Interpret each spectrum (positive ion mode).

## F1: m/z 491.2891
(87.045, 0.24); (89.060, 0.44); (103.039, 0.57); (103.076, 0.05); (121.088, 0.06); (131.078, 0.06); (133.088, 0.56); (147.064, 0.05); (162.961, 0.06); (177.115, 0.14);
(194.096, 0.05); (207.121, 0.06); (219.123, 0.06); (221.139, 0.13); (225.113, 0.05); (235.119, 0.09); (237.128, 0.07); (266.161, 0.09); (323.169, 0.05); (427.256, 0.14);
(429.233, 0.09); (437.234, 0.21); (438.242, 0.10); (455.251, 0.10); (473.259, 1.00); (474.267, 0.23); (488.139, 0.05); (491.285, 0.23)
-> Best ion formula, uncertain: C28H44O5P+. The call may need more than this one scan. Eluted at 165 s.

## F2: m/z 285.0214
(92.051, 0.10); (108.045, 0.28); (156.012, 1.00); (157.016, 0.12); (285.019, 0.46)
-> [M+H]+ of C10H9ClN4O2S; best candidate, uncertain: Sulfachloropyridazine, Nc1ccc(S(=O)(=O)Nc2ccc(Cl)nn2)cc1. A better scan would help confirm this. Eluted at 166 s.
Peak formulas, by exact mass: 108.045 C6H6NO+ loss of C4H4ClN3OS; 156.012 C6H6NO2S+ loss of C4H4ClN3; 285.019 precursor
Chance of each structure for C10H9ClN4O2S [M+H]+: Sulfachloropyridazine, Nc1ccc(S(=O)(=O)Nc2ccc(Cl)nn2)cc1: 0.54; Sulfaclozine, Nc1ccc(S(=O)(=O)Nc2cncc(Cl)n2)cc1: 0.32; something else: 0.14

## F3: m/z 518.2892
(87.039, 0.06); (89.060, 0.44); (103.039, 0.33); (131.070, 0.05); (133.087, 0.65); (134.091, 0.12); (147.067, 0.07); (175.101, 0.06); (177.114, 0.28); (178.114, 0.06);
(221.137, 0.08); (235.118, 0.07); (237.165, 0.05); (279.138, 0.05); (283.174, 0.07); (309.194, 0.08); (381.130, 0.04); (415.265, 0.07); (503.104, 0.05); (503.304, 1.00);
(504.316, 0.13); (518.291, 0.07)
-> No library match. Formula: undetermined. Small ions: 103.039 C4H7O3+, 89.060 C4H9O2+. Eluted at 170 s.

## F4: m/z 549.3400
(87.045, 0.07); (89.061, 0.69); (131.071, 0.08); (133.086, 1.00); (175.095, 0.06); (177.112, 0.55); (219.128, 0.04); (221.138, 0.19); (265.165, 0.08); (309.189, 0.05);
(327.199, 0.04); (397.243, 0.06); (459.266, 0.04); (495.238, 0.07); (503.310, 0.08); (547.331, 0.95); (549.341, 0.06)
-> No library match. Formula: undetermined. Small ions: 131.071 C6H11O3+. Eluted at 173 s.

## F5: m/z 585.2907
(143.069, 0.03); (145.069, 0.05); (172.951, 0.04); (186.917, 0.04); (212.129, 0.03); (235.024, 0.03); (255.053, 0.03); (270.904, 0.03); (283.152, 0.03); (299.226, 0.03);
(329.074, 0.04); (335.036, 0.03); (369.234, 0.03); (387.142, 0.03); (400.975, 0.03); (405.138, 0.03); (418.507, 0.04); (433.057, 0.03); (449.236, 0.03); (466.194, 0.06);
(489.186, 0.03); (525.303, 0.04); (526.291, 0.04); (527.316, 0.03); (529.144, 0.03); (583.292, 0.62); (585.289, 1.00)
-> Best ion formula, uncertain: C24H50KO13+. A better scan would help confirm this. Eluted at 173 s.

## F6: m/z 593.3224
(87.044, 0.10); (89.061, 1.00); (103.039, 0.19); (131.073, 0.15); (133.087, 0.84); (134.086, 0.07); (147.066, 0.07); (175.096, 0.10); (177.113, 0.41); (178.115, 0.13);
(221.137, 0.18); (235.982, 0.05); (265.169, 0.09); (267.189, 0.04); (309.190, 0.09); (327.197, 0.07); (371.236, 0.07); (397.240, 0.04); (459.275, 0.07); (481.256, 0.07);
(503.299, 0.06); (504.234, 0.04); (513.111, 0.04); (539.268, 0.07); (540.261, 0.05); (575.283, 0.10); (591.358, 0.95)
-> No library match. Formula: undetermined. Small ions: 103.039 C4H7O3+, 87.044 C4H7O2+. Eluted at 177 s.

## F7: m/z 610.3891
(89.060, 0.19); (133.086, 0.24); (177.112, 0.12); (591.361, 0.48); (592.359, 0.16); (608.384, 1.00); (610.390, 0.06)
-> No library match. Formula: undetermined. Small ions: 89.060 C4H9O2+. Eluted at 178 s.

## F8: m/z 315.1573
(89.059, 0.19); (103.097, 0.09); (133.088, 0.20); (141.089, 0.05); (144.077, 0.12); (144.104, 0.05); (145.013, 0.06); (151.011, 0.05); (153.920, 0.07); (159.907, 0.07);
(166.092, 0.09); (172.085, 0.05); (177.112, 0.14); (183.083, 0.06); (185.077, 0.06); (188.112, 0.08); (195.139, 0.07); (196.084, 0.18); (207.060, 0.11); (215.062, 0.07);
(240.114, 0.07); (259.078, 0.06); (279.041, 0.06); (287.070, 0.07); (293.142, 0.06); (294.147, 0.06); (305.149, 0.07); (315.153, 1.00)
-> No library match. Formula: undetermined. Small ions: 103.097 C3H11N4+, 89.059 C4H9O2+. Eluted at 178 s.

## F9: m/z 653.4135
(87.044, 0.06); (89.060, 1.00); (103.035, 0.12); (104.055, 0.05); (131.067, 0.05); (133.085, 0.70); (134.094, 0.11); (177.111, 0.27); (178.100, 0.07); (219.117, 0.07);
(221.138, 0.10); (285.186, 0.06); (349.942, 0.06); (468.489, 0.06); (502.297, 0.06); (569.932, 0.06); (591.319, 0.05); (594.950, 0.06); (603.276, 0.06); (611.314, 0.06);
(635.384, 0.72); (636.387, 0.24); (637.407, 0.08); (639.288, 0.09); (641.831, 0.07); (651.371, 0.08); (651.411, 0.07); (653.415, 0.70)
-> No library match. Formula: undetermined. Small ions: 89.060 C4H9O2+, 87.044 C4H7O2+. Eluted at 184 s.

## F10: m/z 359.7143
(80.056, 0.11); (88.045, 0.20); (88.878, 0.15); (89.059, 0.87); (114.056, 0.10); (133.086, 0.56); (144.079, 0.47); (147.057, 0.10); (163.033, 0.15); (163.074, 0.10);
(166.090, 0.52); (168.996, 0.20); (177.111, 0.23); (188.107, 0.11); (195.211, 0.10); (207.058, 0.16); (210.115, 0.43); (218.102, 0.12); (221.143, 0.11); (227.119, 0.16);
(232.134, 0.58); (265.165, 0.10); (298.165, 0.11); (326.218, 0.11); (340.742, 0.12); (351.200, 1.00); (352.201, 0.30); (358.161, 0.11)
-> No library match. Formula: undetermined. Small ions: 114.056 C5H8NO2+, 89.059 C4H9O2+. Eluted at 185 s.

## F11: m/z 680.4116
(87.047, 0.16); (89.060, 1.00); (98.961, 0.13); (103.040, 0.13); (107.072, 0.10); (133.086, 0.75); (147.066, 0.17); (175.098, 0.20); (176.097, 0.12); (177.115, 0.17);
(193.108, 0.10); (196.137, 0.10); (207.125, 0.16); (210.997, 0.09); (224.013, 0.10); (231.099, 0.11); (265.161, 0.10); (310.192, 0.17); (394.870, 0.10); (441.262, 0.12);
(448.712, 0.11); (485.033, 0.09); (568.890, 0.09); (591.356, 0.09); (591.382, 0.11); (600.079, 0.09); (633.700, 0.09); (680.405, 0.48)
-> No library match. Formula: undetermined. Small ions: 89.060 C4H9O2+. Eluted at 185 s.

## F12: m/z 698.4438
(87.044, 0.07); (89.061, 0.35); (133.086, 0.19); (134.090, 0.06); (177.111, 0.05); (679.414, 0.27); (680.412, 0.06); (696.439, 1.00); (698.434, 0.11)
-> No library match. Formula: undetermined. Small ions: 87.044 C4H7O2+. Eluted at 186 s.

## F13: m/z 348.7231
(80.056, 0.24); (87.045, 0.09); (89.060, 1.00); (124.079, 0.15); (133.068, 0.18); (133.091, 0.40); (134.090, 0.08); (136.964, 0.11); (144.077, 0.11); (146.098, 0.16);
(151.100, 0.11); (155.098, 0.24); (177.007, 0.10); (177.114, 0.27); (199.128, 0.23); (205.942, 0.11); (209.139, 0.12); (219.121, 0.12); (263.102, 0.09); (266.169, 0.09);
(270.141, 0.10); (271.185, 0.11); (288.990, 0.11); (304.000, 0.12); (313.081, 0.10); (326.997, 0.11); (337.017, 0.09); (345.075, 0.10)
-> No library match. Formula: undetermined. Small ions: 89.060 C4H9O2+, 87.045 C4H7O2+. Eluted at 187 s.

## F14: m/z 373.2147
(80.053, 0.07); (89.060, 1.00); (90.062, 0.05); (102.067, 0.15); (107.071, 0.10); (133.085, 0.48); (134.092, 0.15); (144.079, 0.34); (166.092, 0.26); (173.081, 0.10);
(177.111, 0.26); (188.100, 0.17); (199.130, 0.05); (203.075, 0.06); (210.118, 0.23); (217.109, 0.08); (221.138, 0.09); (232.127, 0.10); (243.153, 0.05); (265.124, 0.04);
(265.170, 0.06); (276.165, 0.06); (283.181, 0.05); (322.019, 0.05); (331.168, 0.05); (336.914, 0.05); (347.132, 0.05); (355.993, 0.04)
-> Probably not a sample metabolite as such: magnesium adduct ion, MgC11H33N4O8+. Eluted at 189 s.

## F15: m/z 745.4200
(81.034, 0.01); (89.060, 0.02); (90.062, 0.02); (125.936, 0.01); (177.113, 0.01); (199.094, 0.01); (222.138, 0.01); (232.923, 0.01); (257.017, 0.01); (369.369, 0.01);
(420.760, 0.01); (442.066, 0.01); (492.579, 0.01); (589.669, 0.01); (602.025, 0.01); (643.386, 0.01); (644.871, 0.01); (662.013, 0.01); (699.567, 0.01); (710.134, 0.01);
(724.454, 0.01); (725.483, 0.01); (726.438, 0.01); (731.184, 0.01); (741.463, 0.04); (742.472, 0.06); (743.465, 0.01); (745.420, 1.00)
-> Best ion formula, uncertain: C32H66NaO17+. A better scan would help confirm this. Eluted at 189 s.

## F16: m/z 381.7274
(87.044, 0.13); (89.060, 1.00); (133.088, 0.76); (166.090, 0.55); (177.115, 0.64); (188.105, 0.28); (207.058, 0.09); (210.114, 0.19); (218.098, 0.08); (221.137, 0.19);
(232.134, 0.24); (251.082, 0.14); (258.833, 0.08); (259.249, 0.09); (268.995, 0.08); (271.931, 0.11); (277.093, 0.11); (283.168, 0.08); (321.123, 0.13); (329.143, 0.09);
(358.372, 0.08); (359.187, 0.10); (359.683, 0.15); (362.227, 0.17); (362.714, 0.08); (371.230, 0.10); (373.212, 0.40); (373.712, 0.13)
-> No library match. Formula: undetermined. Small ions: 89.060 C4H9O2+, 87.044 C4H7O2+. Eluted at 190 s.

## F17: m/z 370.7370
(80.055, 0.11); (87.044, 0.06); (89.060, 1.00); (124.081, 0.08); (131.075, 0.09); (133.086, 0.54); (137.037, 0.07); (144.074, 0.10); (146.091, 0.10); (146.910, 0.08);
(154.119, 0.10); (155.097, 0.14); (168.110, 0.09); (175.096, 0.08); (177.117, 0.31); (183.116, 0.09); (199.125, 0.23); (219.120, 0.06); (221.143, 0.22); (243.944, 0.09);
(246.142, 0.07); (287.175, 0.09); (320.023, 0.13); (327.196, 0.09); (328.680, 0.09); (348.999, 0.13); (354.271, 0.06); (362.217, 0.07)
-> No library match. Formula: undetermined. Small ions: 89.060 C4H9O2+, 87.044 C4H7O2+. Eluted at 191 s.

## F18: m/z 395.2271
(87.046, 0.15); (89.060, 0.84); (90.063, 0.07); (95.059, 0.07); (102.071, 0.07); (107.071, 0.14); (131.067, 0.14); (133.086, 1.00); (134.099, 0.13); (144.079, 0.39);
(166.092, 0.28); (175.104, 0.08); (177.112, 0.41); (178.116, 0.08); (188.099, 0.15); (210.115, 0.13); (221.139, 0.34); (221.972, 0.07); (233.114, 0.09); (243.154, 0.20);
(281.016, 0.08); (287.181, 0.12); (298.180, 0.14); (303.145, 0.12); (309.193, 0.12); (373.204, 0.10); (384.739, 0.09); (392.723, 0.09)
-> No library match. Formula: undetermined. Small ions: 107.071 C4H11O3+, 95.059 C5H7N2+, 89.060 C4H9O2+. Eluted at 192 s.

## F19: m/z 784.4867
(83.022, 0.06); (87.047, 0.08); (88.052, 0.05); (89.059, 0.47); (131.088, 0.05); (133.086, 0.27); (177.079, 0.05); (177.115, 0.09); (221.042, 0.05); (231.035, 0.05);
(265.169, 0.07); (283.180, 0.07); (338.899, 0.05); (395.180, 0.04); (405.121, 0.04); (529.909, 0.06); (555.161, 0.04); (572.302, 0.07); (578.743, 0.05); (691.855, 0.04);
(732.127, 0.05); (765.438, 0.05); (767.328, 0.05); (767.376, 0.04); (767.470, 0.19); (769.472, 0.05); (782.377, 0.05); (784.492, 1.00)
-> Best ion formula, uncertain: C34H74NO18+. A better scan would help confirm this. Eluted at 192 s.

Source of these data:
Organism: Homo sapiens
Acquired on: maXis impact HD
Sample: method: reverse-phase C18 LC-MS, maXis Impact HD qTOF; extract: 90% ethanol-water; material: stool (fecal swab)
Title: American Gut Phase 1 - Metabolomics
Repository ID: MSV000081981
